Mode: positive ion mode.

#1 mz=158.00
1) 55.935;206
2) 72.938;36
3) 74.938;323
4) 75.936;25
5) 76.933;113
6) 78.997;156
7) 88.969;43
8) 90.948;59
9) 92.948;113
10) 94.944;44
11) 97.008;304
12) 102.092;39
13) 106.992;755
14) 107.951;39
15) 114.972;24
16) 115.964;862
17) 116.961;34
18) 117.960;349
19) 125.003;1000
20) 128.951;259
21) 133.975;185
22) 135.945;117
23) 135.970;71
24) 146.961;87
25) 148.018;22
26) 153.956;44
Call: Reads as inorganic or metal-containing ion. A better scan would help confirm this. RT 314 s.

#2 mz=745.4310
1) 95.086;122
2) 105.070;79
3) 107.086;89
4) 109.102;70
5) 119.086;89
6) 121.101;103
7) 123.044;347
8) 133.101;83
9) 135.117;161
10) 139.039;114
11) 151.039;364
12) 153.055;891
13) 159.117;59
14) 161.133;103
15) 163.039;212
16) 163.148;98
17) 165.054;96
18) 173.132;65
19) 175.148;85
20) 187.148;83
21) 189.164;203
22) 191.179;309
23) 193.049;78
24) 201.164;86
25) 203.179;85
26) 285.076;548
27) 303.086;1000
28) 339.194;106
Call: Small ions: 153.055 C8H9O3+, 123.044 C7H7O2+, 95.086 C7H11+. RT 315 s.

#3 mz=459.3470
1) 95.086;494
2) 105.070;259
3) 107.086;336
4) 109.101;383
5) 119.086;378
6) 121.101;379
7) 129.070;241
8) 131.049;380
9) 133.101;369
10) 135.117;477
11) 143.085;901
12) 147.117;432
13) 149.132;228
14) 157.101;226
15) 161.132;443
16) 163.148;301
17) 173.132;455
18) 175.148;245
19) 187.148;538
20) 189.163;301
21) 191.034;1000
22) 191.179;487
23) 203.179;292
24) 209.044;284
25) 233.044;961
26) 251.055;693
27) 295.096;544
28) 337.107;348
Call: Small ions: 173.132 C13H17+, 143.085 C11H11+, 95.086 C7H11+. RT 316 s.

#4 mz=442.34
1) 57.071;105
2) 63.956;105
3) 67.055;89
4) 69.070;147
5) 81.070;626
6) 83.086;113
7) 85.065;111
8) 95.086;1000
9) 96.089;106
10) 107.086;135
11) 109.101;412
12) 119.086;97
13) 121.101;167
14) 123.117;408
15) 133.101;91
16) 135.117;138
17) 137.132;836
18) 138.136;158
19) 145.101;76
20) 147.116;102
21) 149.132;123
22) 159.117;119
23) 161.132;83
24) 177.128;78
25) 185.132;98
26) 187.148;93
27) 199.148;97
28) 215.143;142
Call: C29H45O3+; most likely C29H44O3 as [M+H]+. No structure assigned. What was isolated is the M+1 isotope of that ion. RT 316 s.

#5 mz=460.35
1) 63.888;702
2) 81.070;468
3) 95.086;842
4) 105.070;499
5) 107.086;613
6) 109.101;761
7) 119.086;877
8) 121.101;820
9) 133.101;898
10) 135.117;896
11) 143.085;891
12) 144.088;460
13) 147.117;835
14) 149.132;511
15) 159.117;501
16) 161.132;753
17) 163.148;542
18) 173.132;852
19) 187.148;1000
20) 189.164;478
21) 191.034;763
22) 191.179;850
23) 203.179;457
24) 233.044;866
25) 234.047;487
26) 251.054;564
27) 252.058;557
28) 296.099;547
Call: C29H47O4+; most likely C29H46O4 as [M+H]+. No structure assigned. What was isolated is the M+1 isotope of that ion. RT 316 s.

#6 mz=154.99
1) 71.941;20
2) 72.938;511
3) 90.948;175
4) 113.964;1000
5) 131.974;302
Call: Reads as inorganic or metal-containing ion. RT 317 s.

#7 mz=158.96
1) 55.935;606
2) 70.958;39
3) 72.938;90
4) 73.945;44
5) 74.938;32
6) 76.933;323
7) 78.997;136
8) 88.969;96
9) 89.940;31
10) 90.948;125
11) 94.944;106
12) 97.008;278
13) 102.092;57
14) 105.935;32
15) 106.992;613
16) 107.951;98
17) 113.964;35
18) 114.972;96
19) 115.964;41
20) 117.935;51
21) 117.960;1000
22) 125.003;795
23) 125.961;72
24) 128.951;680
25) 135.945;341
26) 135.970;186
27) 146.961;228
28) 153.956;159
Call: Reads as inorganic or metal-containing ion. RT 317 s.

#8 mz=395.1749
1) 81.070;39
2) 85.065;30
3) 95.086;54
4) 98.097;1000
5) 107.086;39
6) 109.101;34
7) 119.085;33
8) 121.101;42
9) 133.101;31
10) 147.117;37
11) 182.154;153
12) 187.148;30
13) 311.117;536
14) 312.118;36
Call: Small ions: 98.097 C6H12N+, 95.086 C7H11+. RT 318 s.

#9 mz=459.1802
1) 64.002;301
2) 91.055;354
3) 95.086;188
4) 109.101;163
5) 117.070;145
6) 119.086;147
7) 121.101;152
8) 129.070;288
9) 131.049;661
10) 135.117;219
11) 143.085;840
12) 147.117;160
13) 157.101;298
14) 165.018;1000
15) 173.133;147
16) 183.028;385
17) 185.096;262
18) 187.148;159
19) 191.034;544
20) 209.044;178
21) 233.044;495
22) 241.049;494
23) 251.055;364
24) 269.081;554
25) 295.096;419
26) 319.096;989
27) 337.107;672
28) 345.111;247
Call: Small ions: 157.101 C12H13+, 143.085 C11H11+, 91.055 C7H7+. Commonly read as 91.055 (benzyl or tropylium), though other structures fit. RT 319 s.

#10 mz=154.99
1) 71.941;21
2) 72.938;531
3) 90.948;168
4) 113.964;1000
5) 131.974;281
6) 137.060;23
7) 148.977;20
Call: Reads as inorganic or metal-containing ion. RT 320 s.

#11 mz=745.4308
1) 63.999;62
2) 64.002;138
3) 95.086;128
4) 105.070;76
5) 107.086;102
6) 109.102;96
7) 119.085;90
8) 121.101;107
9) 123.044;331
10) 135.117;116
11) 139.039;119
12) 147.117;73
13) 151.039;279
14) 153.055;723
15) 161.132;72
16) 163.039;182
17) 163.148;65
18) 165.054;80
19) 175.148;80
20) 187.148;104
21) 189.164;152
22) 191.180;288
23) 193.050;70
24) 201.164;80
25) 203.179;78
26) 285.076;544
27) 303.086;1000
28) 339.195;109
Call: Small ions: 153.055 C8H9O3+, 123.044 C7H7O2+, 95.086 C7H11+. RT 321 s.

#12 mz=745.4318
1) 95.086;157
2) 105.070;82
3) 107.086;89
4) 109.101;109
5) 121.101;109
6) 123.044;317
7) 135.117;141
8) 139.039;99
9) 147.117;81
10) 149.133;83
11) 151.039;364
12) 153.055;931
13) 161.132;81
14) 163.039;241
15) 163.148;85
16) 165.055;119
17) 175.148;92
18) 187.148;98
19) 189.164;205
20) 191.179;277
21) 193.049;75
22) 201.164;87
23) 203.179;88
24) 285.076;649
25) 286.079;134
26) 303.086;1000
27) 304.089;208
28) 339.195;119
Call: Small ions: 153.055 C8H9O3+, 123.044 C7H7O2+, 95.086 C7H11+. RT 322 s.

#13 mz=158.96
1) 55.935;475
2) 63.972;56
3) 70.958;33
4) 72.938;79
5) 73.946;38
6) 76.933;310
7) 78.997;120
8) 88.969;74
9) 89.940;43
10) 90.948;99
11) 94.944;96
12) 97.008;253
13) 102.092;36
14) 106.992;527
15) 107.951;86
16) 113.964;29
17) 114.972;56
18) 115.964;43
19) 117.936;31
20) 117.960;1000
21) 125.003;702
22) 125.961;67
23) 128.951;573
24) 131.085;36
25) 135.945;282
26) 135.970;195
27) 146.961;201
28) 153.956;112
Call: Likely calcium adduct ion: CaC4H2NO2Na+. RT 324 s.

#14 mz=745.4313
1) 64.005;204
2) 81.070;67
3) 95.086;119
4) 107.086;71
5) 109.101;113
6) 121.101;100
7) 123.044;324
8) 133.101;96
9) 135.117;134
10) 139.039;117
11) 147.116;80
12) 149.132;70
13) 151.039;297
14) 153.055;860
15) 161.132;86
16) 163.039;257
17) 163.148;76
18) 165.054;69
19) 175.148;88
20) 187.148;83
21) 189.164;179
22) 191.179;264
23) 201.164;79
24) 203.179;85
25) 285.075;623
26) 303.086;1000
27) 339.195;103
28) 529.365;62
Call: Small ions: 153.055 C8H9O3+, 123.044 C7H7O2+, 95.086 C7H11+. RT 325 s.

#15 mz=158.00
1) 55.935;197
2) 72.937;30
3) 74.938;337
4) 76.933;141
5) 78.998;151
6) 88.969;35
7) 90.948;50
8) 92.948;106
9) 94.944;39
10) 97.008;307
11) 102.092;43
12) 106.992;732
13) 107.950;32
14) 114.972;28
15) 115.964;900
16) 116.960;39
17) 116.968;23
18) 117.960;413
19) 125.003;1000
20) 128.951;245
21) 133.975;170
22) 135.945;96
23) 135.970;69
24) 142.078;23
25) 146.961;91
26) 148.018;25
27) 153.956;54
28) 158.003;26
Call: Reads as inorganic or metal-containing ion. A better scan would help confirm this. RT 325 s.

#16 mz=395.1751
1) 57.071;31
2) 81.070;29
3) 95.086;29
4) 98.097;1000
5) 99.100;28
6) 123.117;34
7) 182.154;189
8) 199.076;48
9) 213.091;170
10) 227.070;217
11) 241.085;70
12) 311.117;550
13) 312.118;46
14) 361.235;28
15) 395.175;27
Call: Small ions: 98.097 C6H12N+. RT 325 s.

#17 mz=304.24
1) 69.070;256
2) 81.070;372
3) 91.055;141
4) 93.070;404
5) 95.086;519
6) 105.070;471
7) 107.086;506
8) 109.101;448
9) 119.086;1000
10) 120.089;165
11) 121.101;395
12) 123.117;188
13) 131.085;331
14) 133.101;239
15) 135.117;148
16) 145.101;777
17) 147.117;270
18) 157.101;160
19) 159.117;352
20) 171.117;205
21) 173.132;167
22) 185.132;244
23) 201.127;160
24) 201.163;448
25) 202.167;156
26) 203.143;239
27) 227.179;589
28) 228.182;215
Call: Small ions: 145.101 C11H13+, 119.086 C9H11+, 95.086 C7H11+. RT 325 s.

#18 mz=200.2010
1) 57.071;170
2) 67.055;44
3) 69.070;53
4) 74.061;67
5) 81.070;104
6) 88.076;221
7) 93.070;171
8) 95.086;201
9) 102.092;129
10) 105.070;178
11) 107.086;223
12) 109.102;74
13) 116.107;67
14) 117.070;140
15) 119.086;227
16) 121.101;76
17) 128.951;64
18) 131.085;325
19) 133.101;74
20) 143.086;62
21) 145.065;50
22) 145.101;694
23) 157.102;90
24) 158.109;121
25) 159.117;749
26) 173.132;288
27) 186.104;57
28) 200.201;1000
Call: Small ions: 102.092 C5H12NO+, 88.076 C4H10NO+, 57.071 C4H9+. RT 326 s.

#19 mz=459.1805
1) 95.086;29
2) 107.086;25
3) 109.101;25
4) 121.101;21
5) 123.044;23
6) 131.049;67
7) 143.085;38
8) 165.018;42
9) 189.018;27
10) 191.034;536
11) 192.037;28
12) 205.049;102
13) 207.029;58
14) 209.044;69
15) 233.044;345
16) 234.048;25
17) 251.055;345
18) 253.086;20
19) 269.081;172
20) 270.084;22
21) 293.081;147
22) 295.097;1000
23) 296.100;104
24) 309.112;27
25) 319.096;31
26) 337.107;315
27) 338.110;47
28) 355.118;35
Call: Unassigned. RT 327 s.

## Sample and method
Species: Euphorbiaceae
Acquired on: Q-Exactive Plus
Preparation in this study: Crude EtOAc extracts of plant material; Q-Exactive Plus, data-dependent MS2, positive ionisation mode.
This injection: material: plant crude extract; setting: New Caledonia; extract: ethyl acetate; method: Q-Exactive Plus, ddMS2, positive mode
Study: New Caledonian Euphorbiaceae part1
